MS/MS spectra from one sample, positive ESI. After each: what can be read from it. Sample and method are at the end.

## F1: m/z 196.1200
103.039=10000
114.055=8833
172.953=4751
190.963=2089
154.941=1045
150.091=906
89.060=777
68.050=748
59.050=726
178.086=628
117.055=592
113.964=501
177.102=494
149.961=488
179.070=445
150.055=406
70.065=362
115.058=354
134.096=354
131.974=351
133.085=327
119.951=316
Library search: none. No confident formula. By mass alone: 150.091 C9H12NO+, 59.050 C3H7O+. RT 0.6 min.

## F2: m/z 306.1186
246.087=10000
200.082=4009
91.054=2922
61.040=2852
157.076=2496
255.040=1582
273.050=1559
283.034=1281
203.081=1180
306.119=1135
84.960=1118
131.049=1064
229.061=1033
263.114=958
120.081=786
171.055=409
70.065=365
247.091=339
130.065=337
Composition C12H20NO8+; not identified further. A better scan would help confirm this. Some main peaks are unassigned, so the spectrum may be mixed. RT 0.6 min.

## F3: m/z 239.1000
96.044=10000 <C5H6NO+>
124.039=7773 <C6H6NO2+>
101.060=6655 <C5H9O2+>
70.065=5522 <C4H8N+>
116.070=4272 <C5H10NO2+>
103.039=3752 <C4H7O3+>
194.081=2502
194.118=2020
239.103=1987 <C9H16N2NaO4+ precursor>
180.065=947 <C9H10NO3+>
222.076=878
171.922=756
114.055=754 <C5H8NO2+>
195.070=730
178.087=715
220.061=665
233.921=651
136.076=629 <C8H10NO+>
192.065=580
193.930=577
188.924=545
215.913=541
Ion formula probably C9H16N2NaO4+. Another ion of the same compound would help confirm this. RT 0.6 min.

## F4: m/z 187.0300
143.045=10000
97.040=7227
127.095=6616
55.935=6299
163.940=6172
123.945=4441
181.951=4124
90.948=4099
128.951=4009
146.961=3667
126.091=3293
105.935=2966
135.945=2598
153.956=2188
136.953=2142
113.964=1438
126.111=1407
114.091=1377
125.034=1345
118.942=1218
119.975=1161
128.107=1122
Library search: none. No confident formula. By mass alone: 125.034 C5H5N2O2+, 97.040 C4H5N2O+. RT 0.6 min.

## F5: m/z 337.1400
194.081=10000 <C10H12NO3+>
116.071=4666 <C5H10NO2+>
70.065=3396 <C4H8N+>
181.097=597 <C9H13N2O2+>
83.049=566 <C5H7O+>
61.966=445
Ion formula probably C16H21N2O6+. RT 0.7 min.
Structure candidates for C16H20N2O6 [M+H]+, most likely first: 12% O=C(O)C1CCCN1C(=O)CCN1C(=O)C2C3CCC(O3)C2C1=O | 88% other

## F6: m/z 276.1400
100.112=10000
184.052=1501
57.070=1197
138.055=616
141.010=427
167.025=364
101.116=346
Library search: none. No confident formula. By mass alone: 100.112 C6H14N+, 57.070 C4H9+. RT 0.7 min.

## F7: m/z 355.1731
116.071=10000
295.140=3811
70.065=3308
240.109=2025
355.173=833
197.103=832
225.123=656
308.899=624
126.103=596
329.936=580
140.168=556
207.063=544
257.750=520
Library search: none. No confident formula. By mass alone: 116.071 C5H10NO2+, 70.065 C4H8N+. RT 0.7 min.

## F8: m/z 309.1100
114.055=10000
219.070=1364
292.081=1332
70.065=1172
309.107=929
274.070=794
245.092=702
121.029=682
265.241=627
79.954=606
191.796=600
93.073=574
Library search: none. No confident formula. By mass alone: 114.055 C5H8NO2+, 70.065 C4H8N+. RT 0.7 min.

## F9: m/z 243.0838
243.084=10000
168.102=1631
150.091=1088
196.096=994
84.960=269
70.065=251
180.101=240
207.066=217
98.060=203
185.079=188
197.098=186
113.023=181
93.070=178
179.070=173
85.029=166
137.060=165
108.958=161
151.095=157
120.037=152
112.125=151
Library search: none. No confident formula. By mass alone: 150.091 C9H12NO+, 93.070 C7H9+, 85.029 C4H5O2+, 70.065 C4H8N+. RT 0.7 min.

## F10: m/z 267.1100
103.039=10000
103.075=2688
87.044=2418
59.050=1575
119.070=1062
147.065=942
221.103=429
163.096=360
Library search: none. Candidate ion formulas, none certain: C14H16N2NaO2+, score 0.17. By mass alone: 119.070 C5H11O3+, 103.075 C5H11O2+, 103.039 C4H7O3+, 87.044 C4H7O2+, 59.050 C3H7O+. RT 0.8 min.

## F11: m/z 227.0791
116.071=10000 <C5H10NO2+>
70.065=8574 <C4H8N+>
227.077=4749 <C11H12N2NaO2+ precursor>
120.081=4539 <C8H10N+>
89.060=4119
183.113=3433
197.068=1852 <C10H10N2NaO+>
68.050=1779 <C4H6N+>
163.940=1765
151.097=1725
165.102=1561
148.076=1365 <C9H10NO+>
133.086=1213
209.138=1162
147.091=844 <C9H11N2+>
203.939=784
208.944=519
181.950=519
146.961=448
59.050=428 <C3H7O+>
166.086=407
209.080=399
[M+Na]+ of C11H12N2O2, probably Tryptophan, NC(Cc1c[nH]c2ccccc12)C(=O)O. Class: Indoles and derivatives. Another ion of the same compound would help confirm this. RT 0.8 min.

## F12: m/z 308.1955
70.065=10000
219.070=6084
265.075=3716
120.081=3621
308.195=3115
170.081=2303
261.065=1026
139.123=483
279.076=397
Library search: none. No confident formula. By mass alone: 170.081 C8H12NO3+, 120.081 C8H10N+, 70.065 C4H8N+. RT 0.9 min.

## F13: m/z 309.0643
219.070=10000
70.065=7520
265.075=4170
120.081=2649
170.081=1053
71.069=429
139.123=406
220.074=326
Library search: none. Candidate ion formulas, none certain: C12H13N4O4S+, score 0.18. Neutral losses: CO2 to 265.075. By mass alone: 120.081 C8H10N+, 70.065 C4H8N+. RT 0.9 min.

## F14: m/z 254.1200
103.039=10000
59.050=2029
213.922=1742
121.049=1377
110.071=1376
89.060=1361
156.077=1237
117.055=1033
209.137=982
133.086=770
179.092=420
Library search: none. No confident formula. By mass alone: 89.060 C4H9O2+, 59.050 C3H7O+. RT 1.0 min.

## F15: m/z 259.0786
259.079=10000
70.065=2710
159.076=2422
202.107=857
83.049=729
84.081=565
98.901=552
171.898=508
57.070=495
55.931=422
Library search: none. No confident formula. By mass alone: 84.081 C5H10N+, 83.049 C5H7O+, 70.065 C4H8N+, 57.070 C4H9+. RT 1.0 min.

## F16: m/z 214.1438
114.055=10000 <C5H8NO2+>
88.076=1453 <C4H10NO+>
172.952=1429
70.065=515 <C4H8N+>
84.960=432
68.050=411 <C4H6N+>
204.935=375
178.117=311
C11H20NO3+; most likely C11H19NO3 as [M+H]+. No structure assigned. Class: Carboxylic acids and derivatives. RT 1.2 min.

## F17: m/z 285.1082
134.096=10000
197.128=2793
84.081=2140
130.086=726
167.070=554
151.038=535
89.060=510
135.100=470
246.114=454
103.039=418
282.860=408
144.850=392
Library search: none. Candidate ion formulas, none certain: C12H17N2O6+, score 0.86. If right, neutral C12H16N2O6, [M+H]+. Under C12H17N2O6+: fragments: 197.128 C10H17N2O2+, 167.070 C9H11O3+, 151.038 C8H7O3+, 134.096 C9H12N+, 130.086 C6H12NO2+, 103.039 C4H7O3+, 89.060 C4H9O2+, 84.081 C5H10N+. RT 1.9 min.

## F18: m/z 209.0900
120.081=10000 <C8H10N+>
166.087=1387
84.960=1094
149.060=740
59.050=627 <C3H7O+>
89.060=545 <C4H9O2+>
167.977=544
185.988=523
131.049=468
143.997=313
Ion formula probably C8H14N2NaO3+. Another ion of the same compound would help confirm this. RT 2.2 min.

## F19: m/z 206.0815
118.065=10000 <C8H8N+>
144.044=3430 <C9H6NO+>
179.118=2015
206.079=1642 <C11H12NO3+ precursor>
188.070=1511 <C11H10NO2+>
160.076=1332 <C10H10NO+>
76.076=907
158.061=517 <C10H8NO+>
61.029=480 <C2H5O2+>
128.951=394
163.940=385
116.053=327
[M+H]+ of C11H11NO3; best candidate, uncertain: 1-(3-indolyl)-2R,3-dihydroxypropan-1-one, O=C(c1c[nH]c2ccccc12)C(O)CO. Class: Indoles and derivatives. RT 2.2 min.
Structure candidates for C11H11NO3 [M+H]+, most likely first: 68% 1-(3-indolyl)-2R,3-dihydroxypropan-1-one, O=C(c1c[nH]c2ccccc12)C(O)CO | 32% other

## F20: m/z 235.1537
101.060=10000 <C5H9O2+>
59.050=5786 <C3H7O+>
144.044=3708
115.075=3518 <C6H11O2+>
211.941=1038
75.044=801 <C3H7O2+>
220.906=769
97.065=735 <C6H9O+>
51.909=614
C11H23O5+; most likely C11H22O5 as [M+H]+. No structure assigned. RT 2.3 min.

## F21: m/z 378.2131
278.197=10000 <C14H24N5O+>
378.213=8066 <C18H28N5O4+ precursor>
120.081=7275 <C8H10N+>
114.102=6562 <C5H12N3+>
72.081=3826 <C4H10N+>
190.097=1924 <C10H12N3O+>
220.096=1729 <C12H14NO3+>
58.065=480 <C3H8N+>
70.066=427 <C4H8N+>
279.201=426
C18H28N5O4+; most likely C18H27N5O4 as [M+H]+. No structure assigned. RT 2.3 min.
Structure candidates for C18H27N5O4 [M+H]+, most likely first: 42% NC(N)=NCCCCNC(=O)C(Cc1ccccc1)NC(=O)CCC(=O)O | 58% other

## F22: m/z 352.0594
113.035=10000 <C4H5N2O2+>
212.037=4551 <C9H10NO3S+>
352.060=3411 <C14H14N3O6S+ precursor>
70.065=1100 <C4H8N+>
306.055=1069 <C13H12N3O4S+>
97.932=882
Ion formula probably C14H14N3O6S+. RT 2.4 min.

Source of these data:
Source: Homo sapiens
MS platform: Q Exactive
Study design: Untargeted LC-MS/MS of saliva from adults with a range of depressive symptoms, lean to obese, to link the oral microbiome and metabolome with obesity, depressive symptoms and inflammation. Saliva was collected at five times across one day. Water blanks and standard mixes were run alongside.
Material: saliva
Time: 16:00 h
Extract: 80% methanol
Study: SEED - Saliva Dataset
Accession: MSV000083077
